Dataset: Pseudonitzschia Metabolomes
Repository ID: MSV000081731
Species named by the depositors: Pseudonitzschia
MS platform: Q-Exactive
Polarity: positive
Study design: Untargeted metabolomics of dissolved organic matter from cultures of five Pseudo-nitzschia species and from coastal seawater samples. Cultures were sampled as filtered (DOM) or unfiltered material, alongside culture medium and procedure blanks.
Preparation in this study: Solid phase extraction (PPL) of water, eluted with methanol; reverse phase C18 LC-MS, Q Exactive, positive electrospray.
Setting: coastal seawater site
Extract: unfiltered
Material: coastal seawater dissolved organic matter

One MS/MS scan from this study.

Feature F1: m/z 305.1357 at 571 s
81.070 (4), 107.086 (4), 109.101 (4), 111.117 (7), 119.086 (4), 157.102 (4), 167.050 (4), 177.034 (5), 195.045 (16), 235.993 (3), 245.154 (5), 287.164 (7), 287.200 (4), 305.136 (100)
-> Low-mass fragments fit 119.086 C9H11+, 111.117 C8H15+, 109.101 C8H13+, 107.086 C8H11+, 81.070 C6H9+. No formula scored well. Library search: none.
